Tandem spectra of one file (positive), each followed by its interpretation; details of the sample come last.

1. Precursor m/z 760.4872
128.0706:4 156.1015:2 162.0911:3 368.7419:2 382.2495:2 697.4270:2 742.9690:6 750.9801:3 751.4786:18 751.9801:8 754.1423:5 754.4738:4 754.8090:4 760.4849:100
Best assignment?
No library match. Formula: undetermined. Fragments with one fitting formula: 128.0706 C6H10NO2+. Collision energy 30.

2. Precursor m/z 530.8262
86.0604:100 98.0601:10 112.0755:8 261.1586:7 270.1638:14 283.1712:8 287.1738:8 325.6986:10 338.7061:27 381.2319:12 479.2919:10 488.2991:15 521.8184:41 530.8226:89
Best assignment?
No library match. Formula: undetermined. Fragments with one fitting formula: 98.0601 C5H8NO+, 86.0604 C4H8NO+. Collision energy 30.

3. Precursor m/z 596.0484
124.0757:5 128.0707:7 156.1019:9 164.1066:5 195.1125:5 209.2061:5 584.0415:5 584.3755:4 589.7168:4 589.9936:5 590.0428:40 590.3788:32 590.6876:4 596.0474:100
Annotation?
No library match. Formula: undetermined. Fragments with one fitting formula: 128.0707 C6H10NO2+, 124.0757 C7H10NO+. Collision energy 30.

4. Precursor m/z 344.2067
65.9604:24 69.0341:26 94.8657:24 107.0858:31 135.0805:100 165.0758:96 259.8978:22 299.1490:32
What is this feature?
Tentative composition C17H30NO6+. (p = 0.64). Collision energy 30.
Peak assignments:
  299.1490 = C15H23O6+
  165.0758 = C6H13O5+
  135.0805 = C9H11O+
  107.0858 = C8H11+
  69.0341 = C4H5O+

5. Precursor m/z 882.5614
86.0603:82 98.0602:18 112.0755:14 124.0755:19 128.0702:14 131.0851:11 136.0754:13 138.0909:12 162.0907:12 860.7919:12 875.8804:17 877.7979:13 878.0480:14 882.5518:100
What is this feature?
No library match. Formula: undetermined. Fragments with one fitting formula: 98.0602 C5H8NO+, 86.0603 C4H8NO+. Collision energy 30.

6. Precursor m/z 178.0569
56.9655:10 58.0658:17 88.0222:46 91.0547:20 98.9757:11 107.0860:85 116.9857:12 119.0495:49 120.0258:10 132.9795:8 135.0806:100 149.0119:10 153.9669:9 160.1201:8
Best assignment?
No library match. Formula: undetermined. Collision energy 30.

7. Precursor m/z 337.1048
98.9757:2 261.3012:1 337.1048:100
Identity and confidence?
Ion formula C15H22KO6+; adduct and structure open. This ion alone may not settle the call. Collision energy 30.

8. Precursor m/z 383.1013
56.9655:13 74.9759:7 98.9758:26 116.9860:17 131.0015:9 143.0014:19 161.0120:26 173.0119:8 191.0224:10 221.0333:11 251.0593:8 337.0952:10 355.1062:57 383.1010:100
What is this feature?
Likely calcium adduct ion: CaC16H23O8+. (p = 0.83). Collision energy 30.
